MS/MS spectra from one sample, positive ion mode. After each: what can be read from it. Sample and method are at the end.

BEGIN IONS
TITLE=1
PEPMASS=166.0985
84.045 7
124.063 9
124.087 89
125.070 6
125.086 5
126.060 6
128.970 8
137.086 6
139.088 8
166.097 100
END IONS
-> Neutral losses: C2H2O to 124.087. Fragments with one fitting formula: 124.087 C6H10N3+, 84.045 C4H6NO+. RT = 9.0 min

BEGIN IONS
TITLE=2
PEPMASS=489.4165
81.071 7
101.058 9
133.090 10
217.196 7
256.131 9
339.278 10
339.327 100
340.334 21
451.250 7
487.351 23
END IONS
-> Best ion formula, uncertain: C28H57O6+. This scan alone may not settle the call. RT = 8.7 min

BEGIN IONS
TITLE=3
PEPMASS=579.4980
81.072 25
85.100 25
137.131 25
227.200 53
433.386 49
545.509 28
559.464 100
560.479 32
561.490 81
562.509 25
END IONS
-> Best ion formula, uncertain: C36H67O5+. This scan alone may not settle the call. RT = 9.1 min

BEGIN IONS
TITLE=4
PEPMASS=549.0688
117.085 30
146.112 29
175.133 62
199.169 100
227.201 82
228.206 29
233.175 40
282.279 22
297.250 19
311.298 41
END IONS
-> No annotation. RT = 8.7 min

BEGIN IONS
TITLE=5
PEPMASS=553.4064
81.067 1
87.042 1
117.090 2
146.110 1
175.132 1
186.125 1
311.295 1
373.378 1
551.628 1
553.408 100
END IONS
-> Best ion formula, uncertain: C30H58NaO7+. This scan alone may not settle the call. RT = 8.7 min

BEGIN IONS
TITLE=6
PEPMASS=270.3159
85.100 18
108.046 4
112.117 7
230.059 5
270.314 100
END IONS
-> The ion is C18H40N+. RT = 9.1 min

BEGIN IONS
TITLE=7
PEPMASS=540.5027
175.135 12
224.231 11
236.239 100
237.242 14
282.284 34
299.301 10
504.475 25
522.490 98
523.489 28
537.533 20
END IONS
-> Neutral losses: H2O to 522.490. RT = 8.9 min

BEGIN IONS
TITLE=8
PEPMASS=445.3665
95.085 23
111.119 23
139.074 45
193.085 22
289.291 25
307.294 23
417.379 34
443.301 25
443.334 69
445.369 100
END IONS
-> The ion is C29H49O3+. This scan alone may not settle the call. RT = 9.0 min

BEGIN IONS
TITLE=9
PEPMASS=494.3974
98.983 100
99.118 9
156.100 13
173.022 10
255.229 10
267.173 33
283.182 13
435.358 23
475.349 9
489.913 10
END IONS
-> Best ion formula, uncertain: C26H57NO5P+. RT = 8.9 min.
Fragment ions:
- 98.983 = H4O4P+
- 435.358 = C24H52O4P+ (C2H5NO lost)

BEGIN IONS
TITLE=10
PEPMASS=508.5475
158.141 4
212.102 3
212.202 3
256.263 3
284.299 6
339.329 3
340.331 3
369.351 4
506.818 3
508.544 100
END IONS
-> Best ion formula, uncertain: C34H70NO+. This scan alone may not settle the call. RT = 8.8 min

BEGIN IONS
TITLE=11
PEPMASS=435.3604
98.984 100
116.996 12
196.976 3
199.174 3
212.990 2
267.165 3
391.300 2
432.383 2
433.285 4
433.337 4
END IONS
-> Tentatively Tris(2-ethylhexyl)phosphate, CCCCC(CC)COP(=O)(OCC(CC)CCCC)OCC(CC)CCCC (C24H51O4P, [M+H]+). Class: Organic phosphoric acids and derivatives. RT = 8.8 min.
Ranked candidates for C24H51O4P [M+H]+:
- 0.66 Tris(2-ethylhexyl)phosphate, CCCCC(CC)COP(=O)(OCC(CC)CCCC)OCC(CC)CCCC
- 0.05 dodecyl dihexyl phosphate, CCCCCCCCCCCCOP(=O)(OCCCCCC)OCCCCCC
- 0.29 not listed
Fragment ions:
- 98.984 = H4O4P+

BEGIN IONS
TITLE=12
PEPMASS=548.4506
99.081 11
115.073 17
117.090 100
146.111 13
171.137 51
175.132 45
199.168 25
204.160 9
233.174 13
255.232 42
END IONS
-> The ion is C30H62NO7+. This scan alone may not settle the call. RT = 8.8 min.
Fragment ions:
- 99.081 = C6H11O+
- 117.090 = C6H13O2+
- 171.137 = C10H19O2+
- 175.132 = C9H19O3+
- 199.168 = C12H23O2+
- 204.160 = C10H22NO3+
- 233.174 = C12H25O4+
- 255.232 = C16H31O2+

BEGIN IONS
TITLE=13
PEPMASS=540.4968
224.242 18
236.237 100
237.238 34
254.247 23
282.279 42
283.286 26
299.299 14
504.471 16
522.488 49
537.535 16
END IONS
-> Best ion formula, uncertain: C33H66NO4+. RT = 8.9 min.
Fragment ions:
- 236.237 = C16H30N+
- 254.247 = C16H32NO+
- 282.279 = C18H36NO+
- 522.488 = C33H64NO3+ (H2O lost)

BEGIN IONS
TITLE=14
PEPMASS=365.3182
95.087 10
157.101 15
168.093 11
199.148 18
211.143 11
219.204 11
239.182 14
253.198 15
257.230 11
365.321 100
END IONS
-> Best ion formula, uncertain: C27H41+. This scan alone may not settle the call. RT = 9.0 min

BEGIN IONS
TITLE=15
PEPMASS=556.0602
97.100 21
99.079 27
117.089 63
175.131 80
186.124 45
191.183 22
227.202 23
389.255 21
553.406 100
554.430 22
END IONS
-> Not annotated. RT = 8.8 min

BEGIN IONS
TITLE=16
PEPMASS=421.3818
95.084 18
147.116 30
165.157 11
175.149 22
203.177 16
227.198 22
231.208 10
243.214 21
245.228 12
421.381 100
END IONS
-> Best ion formula, uncertain: C31H49+. This scan alone may not settle the call. RT = 8.9 min

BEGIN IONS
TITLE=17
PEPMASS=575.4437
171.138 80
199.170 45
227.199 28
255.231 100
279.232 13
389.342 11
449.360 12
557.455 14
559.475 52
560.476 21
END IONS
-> Fragments with one fitting formula: 171.138 C10H19O2+. RT = 8.7 min

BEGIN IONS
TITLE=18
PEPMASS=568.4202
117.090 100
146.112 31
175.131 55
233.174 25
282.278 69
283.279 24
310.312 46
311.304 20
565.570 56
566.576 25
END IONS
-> Not annotated. RT = 9.0 min

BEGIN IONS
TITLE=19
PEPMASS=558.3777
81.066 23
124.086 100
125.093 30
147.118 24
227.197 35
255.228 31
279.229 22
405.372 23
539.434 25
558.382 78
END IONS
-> Fragments with one fitting formula: 124.086 C6H10N3+. RT = 9.1 min

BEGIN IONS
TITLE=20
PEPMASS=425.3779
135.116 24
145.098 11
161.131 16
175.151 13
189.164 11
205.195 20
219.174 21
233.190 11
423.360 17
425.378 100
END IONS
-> The ion is C30H49O+. RT = 8.8 min

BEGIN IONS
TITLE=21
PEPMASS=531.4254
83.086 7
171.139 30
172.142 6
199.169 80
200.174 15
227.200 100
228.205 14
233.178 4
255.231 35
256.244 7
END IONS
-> Best ion formula, uncertain: C30H59O7+. This scan alone may not settle the call. RT = 8.8 min.
Fragment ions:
- 83.086 = C6H11+
- 199.169 = C12H23O2+
- 227.200 = C14H27O2+
- 255.231 = C16H31O2+

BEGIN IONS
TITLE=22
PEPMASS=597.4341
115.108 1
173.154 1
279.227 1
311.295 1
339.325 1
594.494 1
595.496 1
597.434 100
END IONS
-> Best ion formula, uncertain: C32H62NaO8+. This ion alone may not settle the call. RT = 8.7 min

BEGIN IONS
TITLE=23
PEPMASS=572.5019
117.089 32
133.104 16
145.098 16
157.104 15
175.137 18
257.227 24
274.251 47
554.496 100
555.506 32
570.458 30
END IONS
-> Best ion formula, uncertain: C35H67NNaO3+. This ion alone may not settle the call. RT = 9.1 min

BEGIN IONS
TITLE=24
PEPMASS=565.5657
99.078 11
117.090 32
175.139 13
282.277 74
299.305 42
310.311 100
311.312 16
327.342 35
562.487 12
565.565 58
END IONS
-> Ion C36H73N2O2+, likely [M+H]+ of C36H72N2O2; structure open. Class: Fatty Acyls. RT = 9.0 min.
Ranked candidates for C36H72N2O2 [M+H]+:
- 0.21 N-[2-(hexadecanoylamino)ethyl]octadecanamide, CCCCCCCCCCCCCCCCCC(=O)NCCNC(=O)CCCCCCCCCCCCCCC
- 0.18 N-[4-(hexadecanoylamino)butyl]hexadecanamide, CCCCCCCCCCCCCCCC(=O)NCCCCNC(=O)CCCCCCCCCCCCCCC
- 0.61 not listed
Fragment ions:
- 117.090 = C6H13O2+
- 299.305 = C18H39N2O+
- 310.311 = C20H40NO+
- 565.565 = C36H73N2O2+ precursor

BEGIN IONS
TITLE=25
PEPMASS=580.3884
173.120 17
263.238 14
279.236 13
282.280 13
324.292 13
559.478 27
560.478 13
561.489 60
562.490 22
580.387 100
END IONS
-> Not annotated. RT = 9.0 min

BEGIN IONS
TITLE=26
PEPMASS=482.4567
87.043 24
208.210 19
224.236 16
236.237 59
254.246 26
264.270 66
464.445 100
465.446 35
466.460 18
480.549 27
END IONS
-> Best ion formula, uncertain: C30H60NO3+. This ion alone may not settle the call. RT = 8.8 min

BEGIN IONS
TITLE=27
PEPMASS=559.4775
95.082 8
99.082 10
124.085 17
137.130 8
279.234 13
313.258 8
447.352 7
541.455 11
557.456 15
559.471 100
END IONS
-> Unknown. RT = 8.9 min

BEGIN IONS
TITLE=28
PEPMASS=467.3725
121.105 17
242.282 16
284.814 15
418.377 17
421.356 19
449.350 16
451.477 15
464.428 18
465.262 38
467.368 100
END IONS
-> Best ion formula, uncertain: C26H52NaO5+. This ion alone may not settle the call. RT = 8.7 min

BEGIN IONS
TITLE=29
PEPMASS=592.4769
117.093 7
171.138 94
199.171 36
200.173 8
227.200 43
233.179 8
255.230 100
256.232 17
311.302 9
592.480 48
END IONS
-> Best ion formula, uncertain: C32H66NO8+. This ion alone may not settle the call. RT = 8.7 min.
Fragment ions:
- 171.138 = C10H19O2+
- 227.200 = C14H27O2+
- 255.230 = C16H31O2+
- 592.480 = C32H66NO8+ precursor

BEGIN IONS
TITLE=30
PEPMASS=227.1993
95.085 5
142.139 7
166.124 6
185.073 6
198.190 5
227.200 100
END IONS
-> Best ion formula, uncertain: C14H27O2+. This scan alone may not settle the call. RT = 9.0 min

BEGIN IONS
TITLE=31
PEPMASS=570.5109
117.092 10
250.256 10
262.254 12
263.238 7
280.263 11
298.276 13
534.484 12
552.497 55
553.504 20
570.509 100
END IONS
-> Ion C34H68NO5+, likely [M+H]+ of C34H67NO5; structure open. This scan alone may not settle the call. RT = 8.9 min.
Fragment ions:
- 280.263 = C18H34NO+
- 534.484 = C34H64NO3+ (2 H2O lost)
- 552.497 = C34H66NO4+ (H2O lost)
- 570.509 = C34H68NO5+ precursor

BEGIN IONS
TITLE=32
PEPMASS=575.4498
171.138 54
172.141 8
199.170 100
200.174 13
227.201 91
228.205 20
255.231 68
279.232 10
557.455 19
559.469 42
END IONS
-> Best ion formula, uncertain: C32H63O8+. RT = 8.7 min.
Ranked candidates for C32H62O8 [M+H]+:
- 0.16 CCCCCCCCCCCCCC(=O)OCCOCCOCCOCCOCCOC(=O)CCCCCCC (in silico)
- 0.84 not listed
Fragment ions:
- 171.138 = C10H19O2+
- 199.170 = C12H23O2+
- 227.201 = C14H27O2+
- 255.231 = C16H31O2+
- 279.232 = C18H31O2+

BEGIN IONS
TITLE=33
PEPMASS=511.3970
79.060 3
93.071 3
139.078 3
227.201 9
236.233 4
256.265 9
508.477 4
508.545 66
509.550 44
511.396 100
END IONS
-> Best ion formula, uncertain: C28H56NaO6+. This scan alone may not settle the call. Much of the strong signal is not assigned to this ion. RT = 8.7 min

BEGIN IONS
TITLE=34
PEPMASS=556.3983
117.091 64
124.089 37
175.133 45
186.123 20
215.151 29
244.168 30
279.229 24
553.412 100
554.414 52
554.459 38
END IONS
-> Fragments with one fitting formula: 117.091 C6H13O2+. RT = 8.8 min

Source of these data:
Source: Homo sapiens
MS platform: maXis impact HD
This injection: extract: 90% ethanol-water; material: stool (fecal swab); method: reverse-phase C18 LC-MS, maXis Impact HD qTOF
Title: American Gut Phase 1 - Metabolomics
Keywords: human, stool, fecal, metabolome
